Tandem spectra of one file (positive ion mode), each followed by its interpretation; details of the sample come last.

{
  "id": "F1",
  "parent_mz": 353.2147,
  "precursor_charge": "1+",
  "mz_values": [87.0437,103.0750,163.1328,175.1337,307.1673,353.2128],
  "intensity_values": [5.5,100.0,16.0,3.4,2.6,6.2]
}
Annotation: Candidate ion formulas, none certain: C23H29O3+, score 0.86. Assuming C23H29O3+: fragments: 163.1328 C8H19O3+, 103.0750 C5H11O2+, 87.0437 C4H7O2+. Retention time: 174 s.

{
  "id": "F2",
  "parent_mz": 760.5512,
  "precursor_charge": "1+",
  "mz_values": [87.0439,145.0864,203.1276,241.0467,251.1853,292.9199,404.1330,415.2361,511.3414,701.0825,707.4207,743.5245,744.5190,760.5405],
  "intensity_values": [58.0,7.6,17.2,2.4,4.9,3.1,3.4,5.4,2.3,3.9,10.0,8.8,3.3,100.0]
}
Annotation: Small ions: 145.0864 C7H13O3+, 87.0439 C4H7O2+. Retention time: 175 s.

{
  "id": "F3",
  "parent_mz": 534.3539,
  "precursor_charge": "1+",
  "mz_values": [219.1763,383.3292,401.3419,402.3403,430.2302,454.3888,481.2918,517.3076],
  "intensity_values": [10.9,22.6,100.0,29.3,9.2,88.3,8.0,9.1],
  "ann": ["C12H27OS+","","C24H49O2S+","C23H48NO2S+","","C27H52NO4+","",""]
}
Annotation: Ion formula probably C27H52NO7S+. Class: Steroids and steroid derivatives. Retention time: 153 s.

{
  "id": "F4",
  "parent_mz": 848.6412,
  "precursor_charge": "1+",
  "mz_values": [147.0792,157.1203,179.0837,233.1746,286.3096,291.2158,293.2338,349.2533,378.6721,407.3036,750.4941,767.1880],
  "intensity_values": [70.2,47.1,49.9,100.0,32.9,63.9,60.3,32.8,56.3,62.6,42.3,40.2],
  "ann": ["C10H11O+","","","C12H25O4+","C18H40NO+","C15H31O5+","","C25H33O+","","C24H41NO4+•","",""]
}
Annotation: Ion formula probably C42H90NO15+. This scan alone may not settle the call. Retention time: 180 s.

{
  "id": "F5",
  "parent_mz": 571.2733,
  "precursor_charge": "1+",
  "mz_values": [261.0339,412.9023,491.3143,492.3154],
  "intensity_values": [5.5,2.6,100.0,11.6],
  "ann": ["","","C27H48KO5+",""]
}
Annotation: Likely 5b-Cyprinol sulfate, CC(CCCC(CO)COS(=O)(=O)O)C1CCC2C3C(O)CC4CC(O)CCC4(C)C3CC(O)C12C or a close isomer (C27H48O8S, [M+K]+). Class: Steroids and steroid derivatives. This ion alone may not settle the call. Retention time: 126 s.

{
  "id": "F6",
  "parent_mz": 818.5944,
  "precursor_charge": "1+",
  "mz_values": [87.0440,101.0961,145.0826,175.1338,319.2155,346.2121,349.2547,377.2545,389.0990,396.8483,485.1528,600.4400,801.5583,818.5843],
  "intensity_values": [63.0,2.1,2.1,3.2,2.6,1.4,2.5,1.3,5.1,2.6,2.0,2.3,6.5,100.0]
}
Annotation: Losses from the precursor: NH3 to 801.5583. Small ions: 87.0440 C4H7O2+. Retention time: 179 s.

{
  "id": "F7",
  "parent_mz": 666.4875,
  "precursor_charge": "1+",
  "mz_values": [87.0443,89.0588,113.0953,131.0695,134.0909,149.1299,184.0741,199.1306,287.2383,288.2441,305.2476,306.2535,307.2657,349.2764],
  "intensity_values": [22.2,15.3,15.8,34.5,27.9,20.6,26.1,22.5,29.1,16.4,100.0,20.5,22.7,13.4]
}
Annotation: Small ions: 89.0588 C4H9O2+, 87.0443 C4H7O2+. Retention time: 178 s.

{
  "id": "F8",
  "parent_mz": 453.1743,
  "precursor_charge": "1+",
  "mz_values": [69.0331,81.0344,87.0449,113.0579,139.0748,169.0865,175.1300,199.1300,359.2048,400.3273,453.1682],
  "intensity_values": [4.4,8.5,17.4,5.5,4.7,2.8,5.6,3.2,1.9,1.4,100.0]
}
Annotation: Small ions: 87.0449 C4H7O2+, 81.0344 C5H5O+. Retention time: 160 s.

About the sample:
Acquired on: 6560 Q-TOF LC/MS
Study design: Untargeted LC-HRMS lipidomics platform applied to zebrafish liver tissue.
Run type: pooled QC
Title: Lipidomics of zebrafish liver tissues
